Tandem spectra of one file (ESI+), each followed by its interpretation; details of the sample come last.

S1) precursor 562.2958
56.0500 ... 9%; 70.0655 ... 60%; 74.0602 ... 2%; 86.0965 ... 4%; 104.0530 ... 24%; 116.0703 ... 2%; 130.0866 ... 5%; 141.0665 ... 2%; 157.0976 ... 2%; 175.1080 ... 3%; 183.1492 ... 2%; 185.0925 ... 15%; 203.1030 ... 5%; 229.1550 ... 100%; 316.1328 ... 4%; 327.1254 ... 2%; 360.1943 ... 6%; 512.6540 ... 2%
Fragments with one fitting formula: 70.0655 C4H8N+, 56.0500 C3H6N+. Commonly read as 70.0655 (proline immonium), though other structures fit. Tentative formulas, best first: C29H44N3O6S+ (95% of fragment height). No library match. Eluted at 255 s.

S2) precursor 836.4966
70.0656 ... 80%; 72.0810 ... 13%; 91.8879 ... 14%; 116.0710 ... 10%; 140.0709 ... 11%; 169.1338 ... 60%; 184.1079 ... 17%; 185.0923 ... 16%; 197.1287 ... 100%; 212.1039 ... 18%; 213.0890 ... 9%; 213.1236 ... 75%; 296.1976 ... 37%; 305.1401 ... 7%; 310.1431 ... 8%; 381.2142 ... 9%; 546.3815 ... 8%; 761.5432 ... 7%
Fragments with one fitting formula: 169.1338 C9H17N2O+, 140.0709 C7H10NO2+, 116.0710 C5H10NO2+, 72.0810 C4H10N+, 70.0656 C4H8N+. Commonly read as 70.0656 (proline immonium), though other structures fit. Formula: undetermined. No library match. Eluted at 270 s.

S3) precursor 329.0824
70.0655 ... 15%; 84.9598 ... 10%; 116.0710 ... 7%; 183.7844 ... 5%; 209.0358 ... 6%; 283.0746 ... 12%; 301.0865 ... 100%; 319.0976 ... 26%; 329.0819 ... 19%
Precursor loses CO to 301.0865. Fragments with one fitting formula: 116.0710 C5H10NO2+, 70.0655 C4H8N+. Commonly read as 70.0655 (proline immonium), though other structures fit. Tentative formulas, best first: C15H19Cl2N2O2+ (50% of fragment height). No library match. Eluted at 306 s.

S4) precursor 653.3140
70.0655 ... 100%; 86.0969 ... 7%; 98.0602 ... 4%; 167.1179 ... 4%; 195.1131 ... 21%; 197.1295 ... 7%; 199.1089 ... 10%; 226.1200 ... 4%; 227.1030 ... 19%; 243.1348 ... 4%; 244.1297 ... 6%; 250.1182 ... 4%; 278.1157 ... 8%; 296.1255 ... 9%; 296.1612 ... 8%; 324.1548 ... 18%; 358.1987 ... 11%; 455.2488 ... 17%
Tentative composition C29H45N6O11+. Eluted at 307 s.
Peak formulas, by exact mass: 70.0655 = C4H8N+; 86.0969 = C5H12N+; 195.1131 = C10H15N2O2+; 197.1295 = C10H17N2O2+; 199.1089 = C9H15N2O3+; 227.1030 = C10H15N2O4+; 244.1297 = C10H18N3O4+; 250.1182 = C12H16N3O3+; 296.1612 = C14H22N3O4+; 455.2488 = C20H39O11+ (loss of C9H6N6)

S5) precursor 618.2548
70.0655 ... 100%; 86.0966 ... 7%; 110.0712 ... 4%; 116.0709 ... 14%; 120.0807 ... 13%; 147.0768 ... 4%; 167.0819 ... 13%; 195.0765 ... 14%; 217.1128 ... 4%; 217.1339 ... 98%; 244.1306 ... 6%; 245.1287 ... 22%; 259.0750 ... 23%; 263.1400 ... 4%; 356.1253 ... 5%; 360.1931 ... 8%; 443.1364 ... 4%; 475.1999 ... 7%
Fragments with one fitting formula: 167.0819 C8H11N2O2+, 120.0807 C8H10N+, 116.0709 C5H10NO2+, 86.0966 C5H12N+, 70.0655 C4H8N+. Commonly read as 70.0655 (proline immonium), though other structures fit. Formula: undetermined. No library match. Eluted at 324 s.

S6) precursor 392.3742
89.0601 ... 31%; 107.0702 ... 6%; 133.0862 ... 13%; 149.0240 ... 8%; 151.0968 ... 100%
Tentative composition C22H50NO4+. The call may need more than this one scan. Eluted at 714 s.
Peak formulas, by exact mass: 107.0702 = C4H11O3+; 151.0968 = C6H15O4+
Ranked candidates for C22H46O4 [M+NH4]+: 2-[2-(2-hexadecoxyethoxy)ethoxy]ethanol, CCCCCCCCCCCCCCCCOCCOCCOCCO: 35%; something else: 65%

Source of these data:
Organism: Bacteroides cellulosilyticus
Acquired on: Q Exactive
Preparation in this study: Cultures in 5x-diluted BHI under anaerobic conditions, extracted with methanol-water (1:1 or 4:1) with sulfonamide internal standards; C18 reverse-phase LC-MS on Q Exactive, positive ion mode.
This injection: time: 120 h; extract: methanol-water (1:1); medium: diluted BHI (5x) with added chemical compounds; method: C18 reverse phase, positive mode, Q Exactive; setting: anaerobic culture
Study: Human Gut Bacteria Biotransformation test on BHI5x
